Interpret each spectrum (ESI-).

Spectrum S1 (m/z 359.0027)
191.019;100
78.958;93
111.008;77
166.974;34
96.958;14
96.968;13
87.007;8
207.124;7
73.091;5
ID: Tentative composition C6H15O13P2-. The selected precursor is its M+2 isotope peak. Retention 1.2 min. Collision energy 30.

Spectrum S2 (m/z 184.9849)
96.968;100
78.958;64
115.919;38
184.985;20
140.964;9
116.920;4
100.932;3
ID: Tentatively 3-phosphoglyceric acid, O=C(O)C(O)COP(=O)(O)O (C3H7O7P, [M-H]-). Retention 1.2 min. Collision energy 30.
Peak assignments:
78.958 O3P- loss of C3H6O4
96.968 H2O4P- loss of C3H4O3
184.985 precursor
Candidates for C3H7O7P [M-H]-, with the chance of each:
3-phosphoglyceric acid, O=C(O)C(O)COP(=O)(O)O, p=57%
2-phosphoglyceric acid, O=C(O)C(CO)OP(=O)(O)O, p=22%
phosphono 2,3-dihydroxypropanoate, O=C(OP(=O)(O)O)C(O)CO, p=3%
none of these, p=18%

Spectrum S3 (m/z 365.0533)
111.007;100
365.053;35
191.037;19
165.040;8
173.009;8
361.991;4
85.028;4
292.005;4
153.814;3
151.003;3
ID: Ranked ion formulas (unconfirmed): C13H17O10S-, score 0.60. Top candidate: [M-H]- of C13H18O10S. Assuming C13H17O10S-: main product ions: 191.037 C7H11O4S-, 165.040 C5H9O6-, 111.007 C5H3O3-. Retention 1.2 min. Collision energy 30.

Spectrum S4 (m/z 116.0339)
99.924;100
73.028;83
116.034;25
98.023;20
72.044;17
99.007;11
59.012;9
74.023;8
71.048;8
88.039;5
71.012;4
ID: Ion formula C4H6NO3-; adduct and structure open. The spectrum may be mixed. Retention 1.0 min. Collision energy 30.
Peak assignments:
59.012 C2H3O2- loss of C2H3NO
71.012 C3H3O2- loss of CH3NO
72.044 C3H6NO- loss of CO2
73.028 C3H5O2- loss of HNCO
74.023 C2H4NO2- loss of C2H2O
88.039 C3H6NO2- loss of CO
98.023 C4H4NO2- loss of H2O
99.007 C4H3O3- loss of NH3
116.034 precursor

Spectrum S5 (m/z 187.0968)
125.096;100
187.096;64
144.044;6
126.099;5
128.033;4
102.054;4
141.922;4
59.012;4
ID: Tentatively Azelaic acid, O=C(O)CCCCCCCC(=O)O (C9H16O4, [M-H]-). Likely class: Fatty Acyls. Retention 1.1 min. Collision energy 30.
Peak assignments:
125.096 C8H13O- loss of CH2O3
187.096 precursor
Candidates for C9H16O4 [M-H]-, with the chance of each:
Azelaic acid, O=C(O)CCCCCCCC(=O)O, p=53%
3-ethylheptanedioic acid, CCC(CCCC(=O)O)CC(=O)O, p=6%
3,4-dimethylheptanedioic acid, CC(CCC(=O)O)C(C)CC(=O)O, p=5%
none of these, p=36%

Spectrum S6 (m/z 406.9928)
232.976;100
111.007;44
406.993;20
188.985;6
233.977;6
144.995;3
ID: Ranked ion formulas (unconfirmed): C13H11O13S-, score 0.11. Retention 1.1 min. Collision energy 30.

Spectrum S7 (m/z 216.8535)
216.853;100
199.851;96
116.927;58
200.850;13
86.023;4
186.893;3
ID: Likely inorganic or metal-containing ion. Retention 1.1 min. Collision energy 30.

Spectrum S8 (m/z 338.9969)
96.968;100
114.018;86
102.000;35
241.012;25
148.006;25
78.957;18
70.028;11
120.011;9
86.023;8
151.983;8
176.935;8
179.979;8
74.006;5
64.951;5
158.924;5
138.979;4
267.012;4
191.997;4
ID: Ranked ion formulas (unconfirmed): C8H12N4O5PS2-, score 0.16. By mass alone: 114.018 C4H4NO3-, 86.023 C3H4NO2-, 70.028 C3H4NO-. The spectrum may be mixed. Retention 1.1 min. Collision energy 30.

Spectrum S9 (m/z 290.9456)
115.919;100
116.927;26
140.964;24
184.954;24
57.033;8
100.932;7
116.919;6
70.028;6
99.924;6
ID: Likely inorganic or metal-containing ion. Retention 1.1 min. Collision energy 30.

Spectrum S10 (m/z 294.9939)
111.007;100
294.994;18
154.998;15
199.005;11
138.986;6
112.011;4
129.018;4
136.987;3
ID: Ranked ion formulas (unconfirmed): C10H7N4O3S2-, score 0.10. Retention 1.1 min. Collision energy 30.

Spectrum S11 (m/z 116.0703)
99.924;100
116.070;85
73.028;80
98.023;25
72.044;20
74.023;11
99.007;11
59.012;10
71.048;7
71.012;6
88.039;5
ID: Ion C5H10NO2-, likely [M-H]- of C5H11NO2; structure open. Retention 1.0 min. Collision energy 30.

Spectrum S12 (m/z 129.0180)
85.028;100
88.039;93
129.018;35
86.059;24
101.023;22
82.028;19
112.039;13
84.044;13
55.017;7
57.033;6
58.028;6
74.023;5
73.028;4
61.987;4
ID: Tentative composition C5H5O4-. This ion alone may not settle the call. The spectrum may be mixed. Retention 1.1 min. Collision energy 30.

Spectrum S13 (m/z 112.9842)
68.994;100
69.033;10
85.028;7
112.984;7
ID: [M-H]- of C2HF3O2, probably Trifluoroacetic acid, O=C(O)C(F)(F)F. Likely class: Carboxylic acids and derivatives. Retention 1.0 min. Collision energy 30.
Peak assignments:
68.994 CF3- loss of CO2
112.984 precursor
Candidates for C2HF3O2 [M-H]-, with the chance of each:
Trifluoroacetic acid, O=C(O)C(F)(F)F, p=81%
none of these, p=19%

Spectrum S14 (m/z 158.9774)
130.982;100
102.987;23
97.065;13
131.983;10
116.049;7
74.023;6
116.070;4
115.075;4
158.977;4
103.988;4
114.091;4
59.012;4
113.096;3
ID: Neutral losses: CO to 130.982. The spectrum may be mixed. Retention 1.0 min. Collision energy 30.

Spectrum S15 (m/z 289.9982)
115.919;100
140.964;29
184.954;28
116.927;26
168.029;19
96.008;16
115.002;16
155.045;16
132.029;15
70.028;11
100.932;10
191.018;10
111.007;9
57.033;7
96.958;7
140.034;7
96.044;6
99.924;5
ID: By mass alone: 115.002 C4H3O4-, 70.028 C3H4NO-, 57.033 C3H5O-. Retention 1.2 min. Collision energy 30.

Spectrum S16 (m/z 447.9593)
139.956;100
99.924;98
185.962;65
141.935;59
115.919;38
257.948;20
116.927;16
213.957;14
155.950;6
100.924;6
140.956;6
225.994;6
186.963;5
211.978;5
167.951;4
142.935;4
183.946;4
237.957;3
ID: Likely inorganic or metal-containing ion. Retention 1.1 min. Collision energy 30.

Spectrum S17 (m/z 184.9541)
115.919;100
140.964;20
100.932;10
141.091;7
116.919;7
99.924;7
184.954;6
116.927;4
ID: Likely inorganic or metal-containing ion. Retention 1.1 min. Collision energy 30.

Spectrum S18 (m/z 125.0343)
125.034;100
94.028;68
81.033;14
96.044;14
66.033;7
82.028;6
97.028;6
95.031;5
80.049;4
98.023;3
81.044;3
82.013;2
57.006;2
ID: Ion C5H5N2O2-, likely [M-H]- of C5H6N2O2; structure open. Retention 1.1 min. Collision energy 30.

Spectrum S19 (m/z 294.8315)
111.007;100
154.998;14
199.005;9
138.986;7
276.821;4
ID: Likely inorganic or metal-containing ion. A better scan would help confirm this. The spectrum may be mixed. Retention 1.1 min. Collision energy 30.

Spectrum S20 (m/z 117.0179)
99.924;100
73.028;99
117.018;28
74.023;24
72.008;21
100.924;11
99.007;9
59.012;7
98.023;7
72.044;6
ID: Ion C4H5O4-, likely [M-H]- of C4H6O4; structure open. The spectrum may be mixed. Retention 1.0 min. Collision energy 30.

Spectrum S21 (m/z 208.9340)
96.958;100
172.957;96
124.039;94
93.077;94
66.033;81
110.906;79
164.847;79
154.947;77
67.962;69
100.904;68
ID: Likely inorganic or metal-containing ion. Retention 1.0 min. Collision energy 30.

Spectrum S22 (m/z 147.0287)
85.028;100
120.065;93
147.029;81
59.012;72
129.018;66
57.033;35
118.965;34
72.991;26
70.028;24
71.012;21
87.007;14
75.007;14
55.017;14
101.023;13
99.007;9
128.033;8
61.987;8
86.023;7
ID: Tentative composition C5H7O5-. Retention 1.1 min. Collision energy 30.
Peak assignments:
55.017 C3H3O- loss of C2H4O4
57.033 C3H5O- loss of C2H2O4
59.012 C2H3O2- loss of C3H4O3
71.012 C3H3O2- loss of C2H4O3
72.991 C2HO3- loss of C3H6O2
75.007 C2H3O3- loss of C3H4O2
85.028 C4H5O2- loss of CH2O3
87.007 C3H3O3- loss of C2H4O2
99.007 C4H3O3- loss of CH4O2
101.023 C4H5O3- loss of CH2O2
129.018 C5H5O4- loss of H2O
147.029 precursor

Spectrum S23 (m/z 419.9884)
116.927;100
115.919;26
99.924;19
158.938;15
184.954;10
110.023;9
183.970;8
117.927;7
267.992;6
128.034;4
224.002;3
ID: Likely inorganic or metal-containing ion. Retention 1.1 min. Collision energy 30.

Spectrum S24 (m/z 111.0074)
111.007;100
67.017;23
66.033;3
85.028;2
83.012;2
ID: Ion C5H3O3-, likely [M-H]- of C5H4O3; structure open. A better scan would help confirm this. The spectrum may be mixed. Retention 1.1 min. Collision energy 30.
Peak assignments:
67.017 C4H3O- loss of CO2
83.012 C4H3O2- loss of CO
111.007 precursor
Candidates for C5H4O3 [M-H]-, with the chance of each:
Itaconic anhydride, C=C1CC(=O)OC1=O, p=9%
4-hydroxy-5-methylidenefuran-2-one, C=C1OC(=O)C=C1O, p=5%
5-hydroxyfuran-2-carbaldehyde, O=Cc1ccc(O)o1, p=5%
2-Furoic acid, O=C(O)c1ccco1, p=5%
3-Furoic acid, O=C(O)c1ccoc1, p=5%
none of these, p=71%

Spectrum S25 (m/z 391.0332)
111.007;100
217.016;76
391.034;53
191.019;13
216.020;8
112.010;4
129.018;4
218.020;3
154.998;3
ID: Ranked ion formulas (unconfirmed): C15H11N4O7S-, score 0.33. Retention 1.1 min. Collision energy 30.

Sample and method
Species: Mus musculus
Acquired on: Thermo Q Exactive Orbitrap
Run details: time: day 21 after surgery; method: negative mode; material: kidney; strain: C57BL/6; treatment: unilateral ischemia-reperfusion (UIR); fg-4592(10 mg/kg): 10
Title: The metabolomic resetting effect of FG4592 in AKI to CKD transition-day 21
